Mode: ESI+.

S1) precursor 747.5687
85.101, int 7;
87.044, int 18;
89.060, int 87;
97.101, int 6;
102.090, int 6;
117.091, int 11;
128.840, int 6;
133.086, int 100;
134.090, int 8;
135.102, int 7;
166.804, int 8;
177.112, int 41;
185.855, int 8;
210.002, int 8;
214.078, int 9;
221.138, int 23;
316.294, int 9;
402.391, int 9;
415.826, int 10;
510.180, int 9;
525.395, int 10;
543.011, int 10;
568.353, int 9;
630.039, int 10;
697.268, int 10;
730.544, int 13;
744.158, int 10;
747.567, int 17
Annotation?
Fragments with one fitting formula: 135.102 C6H15O3+, 117.091 C6H13O2+, 97.101 C7H13+, 89.060 C4H9O2+, 87.044 C4H7O2+, 85.101 C6H13+. The spectrum may be mixed. RT 365 s. Collision energy 35.

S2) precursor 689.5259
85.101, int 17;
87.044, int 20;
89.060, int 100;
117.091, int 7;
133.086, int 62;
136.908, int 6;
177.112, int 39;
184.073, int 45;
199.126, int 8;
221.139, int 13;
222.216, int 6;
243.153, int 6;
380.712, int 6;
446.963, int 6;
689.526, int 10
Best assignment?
Fragments with one fitting formula: 117.091 C6H13O2+, 89.060 C4H9O2+, 87.044 C4H7O2+, 85.101 C6H13+. The spectrum may be mixed. RT 365 s. Collision energy 35.

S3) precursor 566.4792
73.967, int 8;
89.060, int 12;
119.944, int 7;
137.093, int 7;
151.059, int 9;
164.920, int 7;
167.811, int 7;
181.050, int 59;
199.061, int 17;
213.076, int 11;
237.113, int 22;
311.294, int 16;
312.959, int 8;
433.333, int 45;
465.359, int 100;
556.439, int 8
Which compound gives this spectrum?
Likely formula C34H60O5 ([M+NH4]+, ion C34H64NO5+). RT 365 s. Collision energy 35.
Assigned peaks: 151.059 C5H11O5+; 181.050 C9H9O4+; 199.061 C9H11O5+; 213.076 C10H13O5+; 237.113 C13H17O4+; 311.294 C20H39O2+; 465.359 C28H49O5+ (loss of C6H15N)

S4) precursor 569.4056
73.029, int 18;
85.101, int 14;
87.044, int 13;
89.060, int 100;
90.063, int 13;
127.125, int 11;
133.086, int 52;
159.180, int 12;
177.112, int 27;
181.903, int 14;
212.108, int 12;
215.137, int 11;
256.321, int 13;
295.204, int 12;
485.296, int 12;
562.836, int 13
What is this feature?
Fragments with one fitting formula: 89.060 C4H9O2+, 87.044 C4H7O2+, 85.101 C6H13+, 73.029 C3H5O2+. RT 366 s. Collision energy 35.

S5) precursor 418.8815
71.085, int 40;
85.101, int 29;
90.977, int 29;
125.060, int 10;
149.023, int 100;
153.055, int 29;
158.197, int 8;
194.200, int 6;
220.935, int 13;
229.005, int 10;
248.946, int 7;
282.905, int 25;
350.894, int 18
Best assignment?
Fragments with one fitting formula: 153.055 C8H9O3+, 125.060 C7H9O2+, 85.101 C6H13+, 71.085 C5H11+. The spectrum may be mixed. RT 366 s. Collision energy 35.

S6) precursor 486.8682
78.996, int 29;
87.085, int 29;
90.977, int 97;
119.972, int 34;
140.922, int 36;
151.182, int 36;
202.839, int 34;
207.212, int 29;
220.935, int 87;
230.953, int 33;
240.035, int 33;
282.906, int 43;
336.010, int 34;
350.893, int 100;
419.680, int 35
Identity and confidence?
Reads as inorganic or metal-containing ion. RT 366 s. Collision energy 35.

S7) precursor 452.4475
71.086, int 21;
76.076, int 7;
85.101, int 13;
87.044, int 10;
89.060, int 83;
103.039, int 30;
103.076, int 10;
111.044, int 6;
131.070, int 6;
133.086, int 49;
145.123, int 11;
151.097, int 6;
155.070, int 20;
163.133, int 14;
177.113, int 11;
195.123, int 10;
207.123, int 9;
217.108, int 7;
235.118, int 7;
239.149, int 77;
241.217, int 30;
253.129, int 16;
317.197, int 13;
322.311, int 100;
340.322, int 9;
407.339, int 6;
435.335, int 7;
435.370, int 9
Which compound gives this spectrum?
Fragments with one fitting formula: 163.133 C8H19O3+, 155.070 C8H11O3+, 145.123 C8H17O2+, 131.070 C6H11O3+, 111.044 C6H7O2+, 103.076 C5H11O2+, 103.039 C4H7O3+, 89.060 C4H9O2+, 87.044 C4H7O2+, 85.101 C6H13+, 76.076 C3H10NO+, 71.086 C5H11+. The spectrum may be mixed. RT 367 s. Collision energy 35.

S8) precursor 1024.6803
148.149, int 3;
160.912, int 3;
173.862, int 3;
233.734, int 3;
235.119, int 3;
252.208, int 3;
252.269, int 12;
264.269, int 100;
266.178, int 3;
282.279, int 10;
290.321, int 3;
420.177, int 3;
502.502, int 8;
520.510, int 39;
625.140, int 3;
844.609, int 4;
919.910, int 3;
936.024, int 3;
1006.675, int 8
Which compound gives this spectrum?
Ion formula probably C52H98NO18+. The call may need more than this one scan. RT 367 s. Collision energy 35.
Assigned peaks: 252.269 C17H34N+; 264.269 C18H34N+; 282.279 C18H36NO+

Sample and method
Source: Homo sapiens
Mass spectrometer: Obitrap ID-X Tribrid
Study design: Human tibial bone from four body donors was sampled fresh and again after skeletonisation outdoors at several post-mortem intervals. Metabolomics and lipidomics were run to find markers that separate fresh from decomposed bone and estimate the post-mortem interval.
Decomposition stage: Fresh
Time: 2-10 days (fresh, pre-placement)
Method: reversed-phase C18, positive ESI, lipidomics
Clinical group: deceased body donor
Material: tibial bone
Data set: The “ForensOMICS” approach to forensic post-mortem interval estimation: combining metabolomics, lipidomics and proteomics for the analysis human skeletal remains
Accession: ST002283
